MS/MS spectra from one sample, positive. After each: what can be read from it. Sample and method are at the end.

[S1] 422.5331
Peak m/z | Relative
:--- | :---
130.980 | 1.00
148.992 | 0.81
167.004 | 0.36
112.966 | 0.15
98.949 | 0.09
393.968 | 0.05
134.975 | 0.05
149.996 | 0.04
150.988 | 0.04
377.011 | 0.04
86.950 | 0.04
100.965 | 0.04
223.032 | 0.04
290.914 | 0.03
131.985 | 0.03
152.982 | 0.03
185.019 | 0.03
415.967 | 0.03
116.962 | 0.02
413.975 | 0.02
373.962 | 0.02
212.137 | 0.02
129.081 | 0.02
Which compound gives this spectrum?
Reads as inorganic or metal-containing ion. Confidence 0.80. Elutes at 273 s.

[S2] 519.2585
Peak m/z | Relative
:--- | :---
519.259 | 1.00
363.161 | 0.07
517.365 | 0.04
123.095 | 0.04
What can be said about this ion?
Tentative composition C27H36N4NaO5+. This ion alone may not settle the call. Elutes at 350 s.

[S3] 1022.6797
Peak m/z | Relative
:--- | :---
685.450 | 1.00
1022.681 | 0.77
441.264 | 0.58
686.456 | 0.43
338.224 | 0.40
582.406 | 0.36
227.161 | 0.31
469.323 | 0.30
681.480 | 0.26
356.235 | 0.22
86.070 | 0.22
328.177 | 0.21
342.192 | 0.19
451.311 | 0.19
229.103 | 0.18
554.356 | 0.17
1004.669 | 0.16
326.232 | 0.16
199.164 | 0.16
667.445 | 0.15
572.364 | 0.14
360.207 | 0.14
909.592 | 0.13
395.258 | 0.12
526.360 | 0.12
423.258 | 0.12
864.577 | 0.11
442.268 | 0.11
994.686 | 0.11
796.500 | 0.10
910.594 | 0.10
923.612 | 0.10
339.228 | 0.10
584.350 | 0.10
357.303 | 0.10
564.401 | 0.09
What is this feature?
Precursor loses H2O to 1004.669. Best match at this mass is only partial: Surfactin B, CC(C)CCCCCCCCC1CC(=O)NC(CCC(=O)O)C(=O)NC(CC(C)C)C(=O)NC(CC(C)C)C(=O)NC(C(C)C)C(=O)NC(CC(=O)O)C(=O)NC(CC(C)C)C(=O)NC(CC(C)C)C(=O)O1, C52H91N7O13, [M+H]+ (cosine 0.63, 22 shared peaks). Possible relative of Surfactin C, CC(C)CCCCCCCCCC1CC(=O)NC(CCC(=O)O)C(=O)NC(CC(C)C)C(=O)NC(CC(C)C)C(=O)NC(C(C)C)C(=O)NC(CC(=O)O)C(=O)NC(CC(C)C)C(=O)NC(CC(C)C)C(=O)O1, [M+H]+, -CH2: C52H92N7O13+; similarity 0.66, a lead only. Elutes at 369 s.

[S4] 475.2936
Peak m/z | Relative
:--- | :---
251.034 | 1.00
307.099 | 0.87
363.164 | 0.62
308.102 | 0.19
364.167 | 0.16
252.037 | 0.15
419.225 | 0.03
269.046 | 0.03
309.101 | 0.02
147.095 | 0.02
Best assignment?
Tentative composition C26H35N8O+. This ion alone may not settle the call. Much of the strong signal is not assigned to this ion. Elutes at 341 s.

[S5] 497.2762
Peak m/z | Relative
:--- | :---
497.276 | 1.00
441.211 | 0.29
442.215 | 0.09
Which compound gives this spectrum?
Tentative composition C26H34N8NaO+. A better scan would help confirm this. Confidence 0.78. Elutes at 340 s.
Peaks:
- 497.276 C26H34N8NaO+ precursor
- 441.211 C22H26N8NaO+

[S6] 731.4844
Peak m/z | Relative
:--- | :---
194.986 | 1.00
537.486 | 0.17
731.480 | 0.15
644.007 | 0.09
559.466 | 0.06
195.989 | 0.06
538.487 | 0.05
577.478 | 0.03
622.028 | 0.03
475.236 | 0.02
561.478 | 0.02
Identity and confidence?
Ion formula C37H73NaO10P+; adduct and structure open. This ion alone may not settle the call. Elutes at 333 s.

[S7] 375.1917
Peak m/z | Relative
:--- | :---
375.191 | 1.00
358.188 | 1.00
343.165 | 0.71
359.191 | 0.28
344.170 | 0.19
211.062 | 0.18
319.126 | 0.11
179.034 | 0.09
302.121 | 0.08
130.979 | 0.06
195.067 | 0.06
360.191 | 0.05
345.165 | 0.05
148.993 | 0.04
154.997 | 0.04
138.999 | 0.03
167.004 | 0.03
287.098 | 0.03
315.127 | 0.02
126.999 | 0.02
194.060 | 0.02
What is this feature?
Tentative composition C20H27N2O5+. This ion alone may not settle the call. Confidence 0.60. Elutes at 276 s.
Peaks:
- 375.191 C20H27N2O5+ precursor
- 358.188 C20H26N2O4+•
- 343.165 C19H23N2O4+
- 211.062 C13H9NO2+•
- 179.034 C9H7O4+

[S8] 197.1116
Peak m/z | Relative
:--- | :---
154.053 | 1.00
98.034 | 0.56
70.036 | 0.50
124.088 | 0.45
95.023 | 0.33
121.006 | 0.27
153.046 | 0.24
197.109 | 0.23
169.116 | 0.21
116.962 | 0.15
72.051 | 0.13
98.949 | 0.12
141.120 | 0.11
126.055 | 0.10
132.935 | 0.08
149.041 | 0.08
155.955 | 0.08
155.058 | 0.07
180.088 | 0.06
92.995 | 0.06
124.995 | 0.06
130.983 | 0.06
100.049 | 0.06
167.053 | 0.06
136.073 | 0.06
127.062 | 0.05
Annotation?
Precursor loses CO to 169.116. Elutes at 275 s.

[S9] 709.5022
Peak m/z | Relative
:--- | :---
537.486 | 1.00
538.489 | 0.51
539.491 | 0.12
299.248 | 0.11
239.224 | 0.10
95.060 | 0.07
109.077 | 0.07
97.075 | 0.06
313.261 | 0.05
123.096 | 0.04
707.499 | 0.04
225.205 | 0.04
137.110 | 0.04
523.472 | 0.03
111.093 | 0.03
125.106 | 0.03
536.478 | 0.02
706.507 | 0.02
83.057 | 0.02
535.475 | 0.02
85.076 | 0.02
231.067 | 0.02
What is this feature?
Tentative composition C37H74O10P+. Elutes at 363 s.
Peaks:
- 537.486 C34H65O4+

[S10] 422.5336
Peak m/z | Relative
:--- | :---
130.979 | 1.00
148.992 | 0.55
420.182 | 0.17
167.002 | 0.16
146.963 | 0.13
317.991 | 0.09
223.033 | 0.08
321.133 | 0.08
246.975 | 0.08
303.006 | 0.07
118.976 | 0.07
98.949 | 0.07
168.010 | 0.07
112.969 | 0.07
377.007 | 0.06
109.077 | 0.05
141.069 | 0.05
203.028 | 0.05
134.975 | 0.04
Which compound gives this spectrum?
Reads as inorganic or metal-containing ion. Confidence 0.80. Elutes at 311 s.

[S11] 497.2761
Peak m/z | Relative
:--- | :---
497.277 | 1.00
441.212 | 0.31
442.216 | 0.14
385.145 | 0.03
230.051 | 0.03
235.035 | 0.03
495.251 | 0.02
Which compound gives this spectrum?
Tentative composition C26H34N8NaO+. A better scan would help confirm this. Confidence 0.78. Elutes at 342 s.
Peaks:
- 497.277 C26H34N8NaO+ precursor
- 441.212 C22H26N8NaO+

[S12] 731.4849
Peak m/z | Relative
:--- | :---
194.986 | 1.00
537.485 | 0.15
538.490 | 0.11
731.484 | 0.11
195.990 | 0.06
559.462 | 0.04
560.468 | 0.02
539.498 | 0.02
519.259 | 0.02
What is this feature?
Tentative composition C37H73NaO10P+. This ion alone may not settle the call. Elutes at 355 s.

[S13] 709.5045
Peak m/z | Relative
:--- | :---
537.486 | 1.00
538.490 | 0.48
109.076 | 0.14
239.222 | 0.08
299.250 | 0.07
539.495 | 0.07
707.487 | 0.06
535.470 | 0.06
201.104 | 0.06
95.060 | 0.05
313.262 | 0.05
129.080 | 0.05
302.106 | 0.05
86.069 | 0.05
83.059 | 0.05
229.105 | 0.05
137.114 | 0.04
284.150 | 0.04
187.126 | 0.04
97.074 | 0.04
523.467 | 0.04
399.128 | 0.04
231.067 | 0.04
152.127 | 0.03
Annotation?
Ion formula C37H74O10P+; adduct and structure open. Elutes at 335 s.

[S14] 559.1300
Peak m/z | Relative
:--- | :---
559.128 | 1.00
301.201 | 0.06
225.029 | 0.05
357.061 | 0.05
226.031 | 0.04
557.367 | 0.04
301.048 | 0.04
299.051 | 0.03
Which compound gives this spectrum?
Tentative composition C26H25ClN6NaO3S+. A better scan would help confirm this. Confidence 0.69. Elutes at 372 s.
Candidates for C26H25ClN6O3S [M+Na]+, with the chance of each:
- N#CCCN(C1CCCC1)S(=O)(=O)c1ccc(Nc2ncc3c(n2)-c2ccc(Cl)cc2NC(=O)C3)cc1 (0.08)
- [C-]#[N+]CCN(C1CCCC1)S(=O)(=O)c1ccc(Nc2ncc3c(n2)-c2ccc(Cl)cc2NC(=O)C3)cc1 (0.03)
- something else (0.89)

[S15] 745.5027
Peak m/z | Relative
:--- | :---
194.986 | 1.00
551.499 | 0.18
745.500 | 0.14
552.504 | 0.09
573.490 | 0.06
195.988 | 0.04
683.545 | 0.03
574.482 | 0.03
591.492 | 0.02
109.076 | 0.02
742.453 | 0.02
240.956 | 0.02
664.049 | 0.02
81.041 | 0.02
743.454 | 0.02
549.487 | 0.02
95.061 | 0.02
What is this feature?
Tentative composition C38H75NaO10P+. This ion alone may not settle the call. Elutes at 401 s.

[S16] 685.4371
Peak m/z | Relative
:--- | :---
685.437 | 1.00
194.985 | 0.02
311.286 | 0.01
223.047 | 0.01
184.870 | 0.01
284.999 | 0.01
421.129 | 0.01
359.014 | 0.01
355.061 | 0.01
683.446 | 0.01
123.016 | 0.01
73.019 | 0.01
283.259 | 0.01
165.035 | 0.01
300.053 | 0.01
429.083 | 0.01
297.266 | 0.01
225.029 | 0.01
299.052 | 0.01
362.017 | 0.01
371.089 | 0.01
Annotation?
Ion formula C42H63NaO4P+; adduct and structure open. This ion alone may not settle the call. Elutes at 415 s.

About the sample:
Organism listed for the study: Skin microbe isolates
Instrument: impact HD
Extract: SPE HLB, 100% MeOH elution
Material: culture extract of skin isolate
Setting: human skin isolate
Medium: TSB
Dataset: Human Skin Microbiome Isolates
